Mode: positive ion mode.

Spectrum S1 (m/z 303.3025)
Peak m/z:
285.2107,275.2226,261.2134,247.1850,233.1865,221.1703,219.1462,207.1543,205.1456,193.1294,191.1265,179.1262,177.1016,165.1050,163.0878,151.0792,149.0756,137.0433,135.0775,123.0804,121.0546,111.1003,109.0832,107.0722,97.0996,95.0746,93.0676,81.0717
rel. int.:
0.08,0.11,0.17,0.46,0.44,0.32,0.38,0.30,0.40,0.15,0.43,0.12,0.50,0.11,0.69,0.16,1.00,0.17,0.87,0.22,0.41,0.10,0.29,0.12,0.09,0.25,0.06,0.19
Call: Composition C22H39+; not identified further. This scan alone may not settle the call. Some main peaks are unassigned, so the spectrum may be mixed. Elutes at 29.0 min.

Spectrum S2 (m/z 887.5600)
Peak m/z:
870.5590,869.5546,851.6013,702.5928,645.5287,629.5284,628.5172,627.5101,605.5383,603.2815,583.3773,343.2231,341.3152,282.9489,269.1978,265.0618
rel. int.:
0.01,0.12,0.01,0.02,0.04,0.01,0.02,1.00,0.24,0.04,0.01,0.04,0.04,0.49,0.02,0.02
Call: Ion C45H85NaO13P+, likely [M+Na]+ of C45H85O13P; structure open. This scan alone may not settle the call. Elutes at 29.8 min.

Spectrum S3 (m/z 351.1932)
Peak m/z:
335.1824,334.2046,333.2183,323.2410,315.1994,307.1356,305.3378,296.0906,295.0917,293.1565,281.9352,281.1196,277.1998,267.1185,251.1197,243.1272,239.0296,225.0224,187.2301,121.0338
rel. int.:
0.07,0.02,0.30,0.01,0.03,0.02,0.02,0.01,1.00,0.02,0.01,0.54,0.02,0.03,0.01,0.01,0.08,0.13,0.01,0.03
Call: Composition C23H27O3+; not identified further. This scan alone may not settle the call. Some main peaks are unassigned, so the spectrum may be mixed. Elutes at 29.7 min.

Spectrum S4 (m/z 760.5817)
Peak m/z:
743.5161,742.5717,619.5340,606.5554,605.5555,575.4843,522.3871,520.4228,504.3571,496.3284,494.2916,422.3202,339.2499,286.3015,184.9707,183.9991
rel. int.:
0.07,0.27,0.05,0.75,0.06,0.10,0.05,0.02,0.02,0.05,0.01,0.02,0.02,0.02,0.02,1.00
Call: Tentatively PE-NMe(14:0/22:1(13Z)), CCCCCCCCC=CCCCCCCCCCCCC(=O)OC(COC(=O)CCCCCCCCCCCCC)COP(=O)(O)OCCNC or a related isomer (C42H82NO8P, [M+H]+). Class: Glycerophospholipids. Elutes at 29.6 min.
Peak formulas, by exact mass: 742.5717 = C42H81NO7P+ (H2O lost) | 606.5554 = C35H77NO4P+ (C7H6O4 lost) | 522.3871 = C27H57NO6P+ | 183.9991 = C3H7NO6P+
Possible structures for C42H82NO8P [M+H]+ (probability): CCCCCCC=CCCCCCCCCCCCC(=O)OC(COC(=O)CCCCCCCCCCCCCCC)COP(=O)(O)OCCNC: 0.16 | PE-NMe(18:1(9Z)/18:0), CCCCCCCCC=CCCCCCCCC(=O)OCC(COP(=O)(O)OCCNC)OC(=O)CCCCCCCCCCCCCCCCC: 0.11 | PE-NMe(14:0/22:1(13Z)), CCCCCCCCC=CCCCCCCCCCCCC(=O)OC(COC(=O)CCCCCCCCCCCCC)COP(=O)(O)OCCNC: 0.04 | PE-NMe(20:1(11Z)/16:0), CCCCCCCCC=CCCCCCCCCCC(=O)OCC(COP(=O)(O)OCCNC)OC(=O)CCCCCCCCCCCCCCC: 0.04 | PE-NMe(22:1(13Z)/14:0), CCCCCCCCC=CCCCCCCCCCCCC(=O)OCC(COP(=O)(O)OCCNC)OC(=O)CCCCCCCCCCCCC: 0.04 | other: 0.61

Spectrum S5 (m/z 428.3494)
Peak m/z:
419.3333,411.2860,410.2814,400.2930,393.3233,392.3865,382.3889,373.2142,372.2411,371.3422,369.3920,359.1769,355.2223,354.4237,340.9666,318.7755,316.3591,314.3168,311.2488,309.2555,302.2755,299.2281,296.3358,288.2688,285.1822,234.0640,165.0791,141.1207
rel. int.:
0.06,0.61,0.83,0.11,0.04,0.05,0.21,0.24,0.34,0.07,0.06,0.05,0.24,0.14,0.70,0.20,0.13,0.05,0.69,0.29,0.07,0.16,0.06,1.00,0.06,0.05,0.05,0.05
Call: Tentative composition C28H46NO2+. This scan alone may not settle the call. Some main peaks are unassigned, so the spectrum may be mixed. Elutes at 30.0 min.

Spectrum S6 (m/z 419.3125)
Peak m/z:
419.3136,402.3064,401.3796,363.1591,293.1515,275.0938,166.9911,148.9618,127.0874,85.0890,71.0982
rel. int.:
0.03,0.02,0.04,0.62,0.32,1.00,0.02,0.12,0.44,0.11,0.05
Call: Composition C26H43O4+; not identified further. This scan alone may not settle the call. Some main peaks are unassigned, so the spectrum may be mixed. Elutes at 29.4 min.

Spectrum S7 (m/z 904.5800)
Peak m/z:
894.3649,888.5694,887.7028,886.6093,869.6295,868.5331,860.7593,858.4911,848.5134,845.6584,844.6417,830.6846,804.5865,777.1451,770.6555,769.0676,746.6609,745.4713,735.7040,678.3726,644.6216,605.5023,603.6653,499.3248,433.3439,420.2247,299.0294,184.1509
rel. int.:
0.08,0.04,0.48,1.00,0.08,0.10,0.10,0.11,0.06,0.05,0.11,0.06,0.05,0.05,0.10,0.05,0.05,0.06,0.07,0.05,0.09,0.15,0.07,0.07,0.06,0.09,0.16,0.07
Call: Tentative composition C45H88NNaO13P+. Another ion of the same compound would help confirm this. Some main peaks are unassigned, so the spectrum may be mixed. Elutes at 29.5 min.

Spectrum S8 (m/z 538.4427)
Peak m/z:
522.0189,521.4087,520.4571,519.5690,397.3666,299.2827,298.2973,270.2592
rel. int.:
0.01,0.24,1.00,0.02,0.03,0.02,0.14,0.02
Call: Tentative composition C32H60NO5+. This scan alone may not settle the call. Some main peaks are unassigned, so the spectrum may be mixed. Elutes at 29.9 min.

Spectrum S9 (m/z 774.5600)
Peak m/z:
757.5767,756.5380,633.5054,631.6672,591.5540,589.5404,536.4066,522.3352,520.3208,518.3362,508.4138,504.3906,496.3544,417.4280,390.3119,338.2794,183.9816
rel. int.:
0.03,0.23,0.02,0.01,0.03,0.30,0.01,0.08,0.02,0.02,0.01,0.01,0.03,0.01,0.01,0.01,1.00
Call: Tentative composition C42H81NO9P+. This scan alone may not settle the call. Some main peaks are unassigned, so the spectrum may be mixed. Elutes at 29.5 min.

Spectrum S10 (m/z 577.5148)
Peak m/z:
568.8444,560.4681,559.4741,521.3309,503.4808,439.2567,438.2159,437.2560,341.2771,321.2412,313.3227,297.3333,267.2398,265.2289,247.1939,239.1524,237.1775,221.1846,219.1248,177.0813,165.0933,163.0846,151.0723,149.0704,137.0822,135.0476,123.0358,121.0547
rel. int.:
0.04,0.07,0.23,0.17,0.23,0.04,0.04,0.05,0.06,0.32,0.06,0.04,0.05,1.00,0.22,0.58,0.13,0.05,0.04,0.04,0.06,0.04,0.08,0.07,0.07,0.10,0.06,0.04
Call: Composition C37H69O4+; not identified further. This scan alone may not settle the call. Elutes at 29.7 min.

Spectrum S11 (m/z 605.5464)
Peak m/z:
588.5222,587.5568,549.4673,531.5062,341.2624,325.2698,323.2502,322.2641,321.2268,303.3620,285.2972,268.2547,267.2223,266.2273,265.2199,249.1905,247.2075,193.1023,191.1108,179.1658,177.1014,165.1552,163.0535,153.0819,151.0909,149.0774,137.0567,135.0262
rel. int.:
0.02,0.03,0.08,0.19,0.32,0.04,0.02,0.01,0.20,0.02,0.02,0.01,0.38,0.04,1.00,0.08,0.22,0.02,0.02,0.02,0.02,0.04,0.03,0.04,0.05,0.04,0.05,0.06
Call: Tentative composition C39H73O4+. This scan alone may not settle the call. Elutes at 30.0 min.

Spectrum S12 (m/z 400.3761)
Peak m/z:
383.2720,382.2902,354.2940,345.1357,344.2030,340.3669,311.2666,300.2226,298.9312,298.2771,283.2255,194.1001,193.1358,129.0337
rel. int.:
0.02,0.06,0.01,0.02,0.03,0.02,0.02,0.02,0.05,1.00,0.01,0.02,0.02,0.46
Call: Tentative composition C24H50NO3+. This scan alone may not settle the call. Elutes at 30.3 min.

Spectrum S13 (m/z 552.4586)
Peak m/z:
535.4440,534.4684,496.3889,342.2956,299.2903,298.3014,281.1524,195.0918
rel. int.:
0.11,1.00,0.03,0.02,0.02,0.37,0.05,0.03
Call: Tentative composition C33H62NO5+. This scan alone may not settle the call. Elutes at 29.0 min.

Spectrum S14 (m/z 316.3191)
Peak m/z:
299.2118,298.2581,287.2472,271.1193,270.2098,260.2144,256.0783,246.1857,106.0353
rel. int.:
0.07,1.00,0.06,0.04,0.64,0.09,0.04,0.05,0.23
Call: Tentative composition C19H42NO2+. Elutes at 30.2 min.

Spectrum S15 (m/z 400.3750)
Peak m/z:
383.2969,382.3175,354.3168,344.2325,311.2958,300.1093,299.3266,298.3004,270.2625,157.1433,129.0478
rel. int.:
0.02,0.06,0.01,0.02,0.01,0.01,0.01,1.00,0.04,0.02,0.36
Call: Tentative composition C24H50NO3+. This scan alone may not settle the call. Some main peaks are unassigned, so the spectrum may be mixed. Elutes at 29.2 min.

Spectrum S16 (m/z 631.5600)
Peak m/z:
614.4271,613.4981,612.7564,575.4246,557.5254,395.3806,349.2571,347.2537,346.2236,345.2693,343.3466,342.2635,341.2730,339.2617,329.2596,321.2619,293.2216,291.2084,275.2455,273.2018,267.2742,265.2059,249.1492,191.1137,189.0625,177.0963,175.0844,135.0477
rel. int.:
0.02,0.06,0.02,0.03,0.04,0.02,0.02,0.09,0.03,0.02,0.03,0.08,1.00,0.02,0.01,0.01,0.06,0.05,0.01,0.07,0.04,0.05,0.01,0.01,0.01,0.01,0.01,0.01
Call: Tentative composition C41H75O4+. This scan alone may not settle the call. Some main peaks are unassigned, so the spectrum may be mixed. Elutes at 30.2 min.

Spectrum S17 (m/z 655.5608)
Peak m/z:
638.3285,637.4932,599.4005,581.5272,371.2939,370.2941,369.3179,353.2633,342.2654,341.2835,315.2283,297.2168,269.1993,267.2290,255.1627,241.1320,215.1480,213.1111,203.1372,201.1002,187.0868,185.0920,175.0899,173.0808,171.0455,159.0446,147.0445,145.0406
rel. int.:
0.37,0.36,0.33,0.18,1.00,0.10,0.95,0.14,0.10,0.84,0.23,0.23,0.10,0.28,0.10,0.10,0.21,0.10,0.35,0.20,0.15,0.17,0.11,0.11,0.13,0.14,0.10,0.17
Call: Tentative composition C43H75O4+. This scan alone may not settle the call. Elutes at 28.8 min.

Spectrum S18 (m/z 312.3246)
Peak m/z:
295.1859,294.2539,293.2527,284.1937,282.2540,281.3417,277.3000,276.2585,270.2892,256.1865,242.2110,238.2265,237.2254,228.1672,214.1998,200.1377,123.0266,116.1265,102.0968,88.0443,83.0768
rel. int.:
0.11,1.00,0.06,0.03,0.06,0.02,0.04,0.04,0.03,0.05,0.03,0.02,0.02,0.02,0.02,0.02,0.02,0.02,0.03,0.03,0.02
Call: Tentative composition C20H42NO+. This scan alone may not settle the call. Elutes at 29.8 min.

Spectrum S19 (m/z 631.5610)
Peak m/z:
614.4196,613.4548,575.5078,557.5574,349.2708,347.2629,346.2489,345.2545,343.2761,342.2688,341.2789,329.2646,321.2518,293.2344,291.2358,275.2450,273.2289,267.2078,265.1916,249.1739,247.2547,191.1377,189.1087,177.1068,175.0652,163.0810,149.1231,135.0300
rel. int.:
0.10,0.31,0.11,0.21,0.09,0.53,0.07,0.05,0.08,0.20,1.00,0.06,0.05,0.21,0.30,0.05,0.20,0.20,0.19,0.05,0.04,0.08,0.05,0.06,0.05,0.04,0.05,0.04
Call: Tentative composition C41H75O4+. This scan alone may not settle the call. Some main peaks are unassigned, so the spectrum may be mixed. Elutes at 29.2 min.

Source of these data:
Species: Homo sapiens
Acquired on: LTQ Orbitrap Velos
Preparation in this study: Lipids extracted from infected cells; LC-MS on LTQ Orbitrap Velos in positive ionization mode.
This injection: time: 72 h post-infection; strain: 2B4; material: cells; dose: MOI 5; treatment: icSARS-CoV infection; method: lipidomics, positive ionization, LTQ Orbitrap Velos
Dataset: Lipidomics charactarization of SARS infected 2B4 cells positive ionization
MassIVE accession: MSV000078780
